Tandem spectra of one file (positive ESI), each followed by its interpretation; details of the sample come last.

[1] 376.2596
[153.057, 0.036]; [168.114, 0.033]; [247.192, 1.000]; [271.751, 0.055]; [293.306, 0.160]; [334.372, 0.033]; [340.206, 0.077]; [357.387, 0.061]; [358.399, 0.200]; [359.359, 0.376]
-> C21H34N3O3+; most likely C21H33N3O3 as [M+H]+. No structure assigned. A better scan would help confirm this. Estimated probability 0.82. Retention 1244 s.
Peak assignments: m/z 247.192 C16H25NO+•
Possible structures for C21H33N3O3 [M+H]+ (probability): CC(C)(C)C(=O)Nc1cc(NC(=O)C(C)(C)C)cc(NC(=O)C(C)(C)C)c1 0.41; CCC1C=CCCC2(CC3CCC4CC5(NC(=N2)N34)OC(C)CCC5O)O1 0.03; other 0.56

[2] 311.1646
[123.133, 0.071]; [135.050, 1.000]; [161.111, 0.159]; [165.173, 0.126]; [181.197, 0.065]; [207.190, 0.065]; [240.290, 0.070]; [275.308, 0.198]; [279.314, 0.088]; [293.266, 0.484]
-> Composition C20H23O3+; not identified further. A better scan would help confirm this. Much of the strong signal is not assigned to this ion. Retention 1197 s.

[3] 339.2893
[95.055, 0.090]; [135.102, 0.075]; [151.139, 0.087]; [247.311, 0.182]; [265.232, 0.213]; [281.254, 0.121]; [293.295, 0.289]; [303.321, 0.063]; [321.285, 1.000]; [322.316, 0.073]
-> Composition C21H39O3+; not identified further. A better scan would help confirm this. Much of the strong signal is not assigned to this ion. Retention 1181 s.

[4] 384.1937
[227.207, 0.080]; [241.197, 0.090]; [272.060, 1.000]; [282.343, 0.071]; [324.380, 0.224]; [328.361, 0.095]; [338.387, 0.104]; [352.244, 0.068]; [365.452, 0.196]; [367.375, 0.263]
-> Composition C24H27NNaO2+; not identified further. Another ion of the same compound would help confirm this. Much of the strong signal is not assigned to this ion. Retention 1201 s.

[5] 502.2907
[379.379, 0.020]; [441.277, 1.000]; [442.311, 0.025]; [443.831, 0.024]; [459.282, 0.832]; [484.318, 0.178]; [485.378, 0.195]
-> Composition C23H46NNaO7P+; not identified further. A better scan would help confirm this. Retention 1220 s.

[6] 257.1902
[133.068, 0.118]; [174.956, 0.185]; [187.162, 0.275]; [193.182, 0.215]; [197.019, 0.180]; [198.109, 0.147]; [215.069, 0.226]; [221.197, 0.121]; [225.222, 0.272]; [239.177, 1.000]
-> Tentative composition C18H25O+. A better scan would help confirm this. Much of the strong signal is not assigned to this ion. Retention 1234 s.

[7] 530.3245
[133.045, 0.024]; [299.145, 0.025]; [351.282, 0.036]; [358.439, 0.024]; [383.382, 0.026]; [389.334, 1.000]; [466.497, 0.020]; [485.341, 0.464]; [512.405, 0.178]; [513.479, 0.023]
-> Composition C27H49NO7P+; not identified further. Class: Glycerophospholipids. A better scan would help confirm this. Estimated probability 0.97. Retention 1203 s.

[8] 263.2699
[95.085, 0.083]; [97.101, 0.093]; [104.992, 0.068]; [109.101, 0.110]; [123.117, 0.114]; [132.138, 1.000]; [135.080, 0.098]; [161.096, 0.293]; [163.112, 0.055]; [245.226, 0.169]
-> The ion at 132.138 would be the monomer if this is a proton-bound dimer. Fragments with one fitting formula: 132.138 C7H18NO+. No formula scored well. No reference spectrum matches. Retention 1244 s.

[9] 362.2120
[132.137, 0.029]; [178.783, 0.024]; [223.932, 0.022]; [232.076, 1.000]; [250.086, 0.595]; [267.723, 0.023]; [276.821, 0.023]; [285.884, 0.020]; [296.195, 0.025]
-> [M+H]+ of C24H27NO2; probably Octocrylene, CCCCC(CC)COC(=O)C(C#N)=C(c1ccccc1)c1ccccc1 or a near isomer. Estimated probability 0.89. Retention 1193 s.
Peak assignments: m/z 232.076 C16H10NO+; m/z 250.086 C16H12NO2+
Possible structures for C24H27NO2 [M+H]+ (probability): Octocrylene, CCCCC(CC)COC(=O)C(C#N)=C(c1ccccc1)c1ccccc1 0.41; octan-2-yl 2-cyano-3,3-diphenylprop-2-enoate, CCCCCCC(C)OC(=O)C(C#N)=C(c1ccccc1)c1ccccc1 0.05; octyl 2-cyano-3,3-diphenylprop-2-enoate, CCCCCCCCOC(=O)C(C#N)=C(c1ccccc1)c1ccccc1 0.05; 2-ethylhexyl 2-isocyano-3,3-diphenylprop-2-enoate, [C-]#[N+]C(C(=O)OCC(CC)CCCC)=C(c1ccccc1)c1ccccc1 0.05; other 0.44

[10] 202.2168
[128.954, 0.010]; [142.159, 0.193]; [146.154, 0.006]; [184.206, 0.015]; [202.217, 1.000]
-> C12H28NO+; most likely C12H27NO as [M+H]+. No structure assigned. Estimated probability 0.87. Retention 1235 s.
Peak assignments: m/z 142.159 C9H20N+ (C3H8O lost); m/z 184.206 C12H26N+ (H2O lost); m/z 202.217 C12H28NO+ precursor

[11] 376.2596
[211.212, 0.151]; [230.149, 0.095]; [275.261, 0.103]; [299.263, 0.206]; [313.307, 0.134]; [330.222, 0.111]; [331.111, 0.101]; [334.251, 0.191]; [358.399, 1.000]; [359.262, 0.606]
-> Composition C21H34N3O3+; not identified further. A better scan would help confirm this. Much of the strong signal is not assigned to this ion. Retention 1179 s.

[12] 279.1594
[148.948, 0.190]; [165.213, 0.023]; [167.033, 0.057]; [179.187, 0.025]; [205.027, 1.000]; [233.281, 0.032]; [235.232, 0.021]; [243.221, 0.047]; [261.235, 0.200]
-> Composition C16H23O4+; not identified further. A better scan would help confirm this. Much of the strong signal is not assigned to this ion. Retention 1259 s.

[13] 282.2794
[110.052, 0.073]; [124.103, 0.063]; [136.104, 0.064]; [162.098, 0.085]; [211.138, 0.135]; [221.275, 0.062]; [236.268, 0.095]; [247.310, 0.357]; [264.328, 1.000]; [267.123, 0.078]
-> Tentative composition C18H36NO+. Much of the strong signal is not assigned to this ion. Retention 1226 s.

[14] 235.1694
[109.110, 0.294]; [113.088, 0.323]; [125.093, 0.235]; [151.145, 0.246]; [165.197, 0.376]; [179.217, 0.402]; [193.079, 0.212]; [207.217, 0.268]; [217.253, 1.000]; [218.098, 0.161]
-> Composition C15H23O2+; not identified further. A better scan would help confirm this. Much of the strong signal is not assigned to this ion. Retention 1212 s.

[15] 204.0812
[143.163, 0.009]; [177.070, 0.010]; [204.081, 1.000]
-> Tentative composition C15H10N+. A better scan would help confirm this. Estimated probability 0.78. Retention 1190 s.
Peak assignments: m/z 177.070 C14H9+ (HCN lost); m/z 204.081 C15H10N+ precursor

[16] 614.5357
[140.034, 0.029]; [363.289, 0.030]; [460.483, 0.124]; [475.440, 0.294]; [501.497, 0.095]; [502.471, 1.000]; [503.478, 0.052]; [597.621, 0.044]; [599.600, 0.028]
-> Tentative composition C36H72NO6+. A better scan would help confirm this. Retention 1250 s.

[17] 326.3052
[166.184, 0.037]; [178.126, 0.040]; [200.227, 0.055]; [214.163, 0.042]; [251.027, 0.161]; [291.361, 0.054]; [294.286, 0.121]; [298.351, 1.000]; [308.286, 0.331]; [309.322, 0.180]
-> Composition C20H40NO2+; not identified further. Much of the strong signal is not assigned to this ion. Retention 1238 s.

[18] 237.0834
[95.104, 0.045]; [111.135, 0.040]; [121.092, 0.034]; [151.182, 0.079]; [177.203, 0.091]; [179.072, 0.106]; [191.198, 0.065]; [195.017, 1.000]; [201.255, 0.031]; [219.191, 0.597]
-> Reads as calcium adduct ion (CaC8H21O3S+). A better scan would help confirm this. Estimated probability 0.91. Retention 1176 s.

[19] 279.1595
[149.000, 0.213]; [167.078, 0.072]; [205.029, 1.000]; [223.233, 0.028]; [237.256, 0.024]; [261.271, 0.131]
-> Composition C16H23O4+; not identified further. A better scan would help confirm this. Much of the strong signal is not assigned to this ion. Retention 1198 s.

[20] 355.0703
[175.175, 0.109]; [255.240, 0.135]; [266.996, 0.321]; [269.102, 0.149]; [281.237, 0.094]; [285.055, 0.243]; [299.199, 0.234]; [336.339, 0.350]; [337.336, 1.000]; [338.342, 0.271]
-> Reads as siloxane background ion. A better scan would help confirm this. Estimated probability 0.93. Retention 1253 s.

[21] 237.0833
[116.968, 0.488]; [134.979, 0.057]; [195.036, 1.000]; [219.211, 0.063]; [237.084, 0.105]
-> Reads as calcium adduct ion (CaC8H21O3S+). Estimated probability 0.93. Retention 1238 s.

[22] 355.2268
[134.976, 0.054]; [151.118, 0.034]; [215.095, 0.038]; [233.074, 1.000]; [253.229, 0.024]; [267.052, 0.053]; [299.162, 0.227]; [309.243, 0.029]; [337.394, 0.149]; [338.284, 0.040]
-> Composition C23H31O3+; not identified further. A better scan would help confirm this. Much of the strong signal is not assigned to this ion. Retention 1185 s.

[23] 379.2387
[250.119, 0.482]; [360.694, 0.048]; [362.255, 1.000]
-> Composition C24H31N2O2+; not identified further. A better scan would help confirm this. Much of the strong signal is not assigned to this ion. Retention 1189 s.

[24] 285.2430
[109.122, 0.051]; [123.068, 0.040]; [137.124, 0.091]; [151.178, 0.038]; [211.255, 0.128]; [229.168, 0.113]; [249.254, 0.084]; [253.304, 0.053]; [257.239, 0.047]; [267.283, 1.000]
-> Composition C17H33O3+; not identified further. A better scan would help confirm this. Much of the strong signal is not assigned to this ion. Retention 1184 s.

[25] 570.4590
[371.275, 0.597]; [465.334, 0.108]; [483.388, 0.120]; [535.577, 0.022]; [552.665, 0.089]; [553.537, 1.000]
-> Tentative composition C29H64NO9+. A better scan would help confirm this. Much of the strong signal is not assigned to this ion. Retention 1183 s.

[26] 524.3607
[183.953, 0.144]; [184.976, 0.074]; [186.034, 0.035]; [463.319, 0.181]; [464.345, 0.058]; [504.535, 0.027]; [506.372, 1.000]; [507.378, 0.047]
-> Tentative composition C26H53NO7P+. The selected precursor is its M+2 isotope peak. Retention 1211 s.

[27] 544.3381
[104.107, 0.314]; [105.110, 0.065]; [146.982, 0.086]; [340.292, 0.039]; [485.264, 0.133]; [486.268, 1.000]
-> Composition C26H52NNaO7P+; not identified further. Retention 1215 s.

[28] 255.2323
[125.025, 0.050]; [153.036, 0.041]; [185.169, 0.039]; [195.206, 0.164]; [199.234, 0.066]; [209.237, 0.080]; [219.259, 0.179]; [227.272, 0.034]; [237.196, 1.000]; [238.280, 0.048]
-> Tentative composition C16H31O2+. A better scan would help confirm this. Much of the strong signal is not assigned to this ion. Retention 1248 s.

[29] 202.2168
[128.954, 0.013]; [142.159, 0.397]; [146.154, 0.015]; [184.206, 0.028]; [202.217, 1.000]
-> C12H28NO+; most likely C12H27NO as [M+H]+. No structure assigned. Estimated probability 0.87. Retention 1174 s.
Peak assignments: m/z 142.159 C9H20N+ (C3H8O lost); m/z 184.206 C12H26N+ (H2O lost); m/z 202.217 C12H28NO+ precursor

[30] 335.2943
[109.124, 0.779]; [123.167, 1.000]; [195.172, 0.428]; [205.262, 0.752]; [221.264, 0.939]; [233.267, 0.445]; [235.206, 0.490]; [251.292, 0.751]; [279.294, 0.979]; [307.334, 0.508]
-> Composition C22H39O2+; not identified further. A better scan would help confirm this. Much of the strong signal is not assigned to this ion. Retention 1254 s.

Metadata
Species: Homo sapiens
Acquired on: LTQ Orbitrap Velos
Material: primary lung fibroblasts
Treatment: icMERS-CoV infection
Method: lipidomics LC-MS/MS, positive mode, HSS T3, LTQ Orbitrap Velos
Time: 24 h
Data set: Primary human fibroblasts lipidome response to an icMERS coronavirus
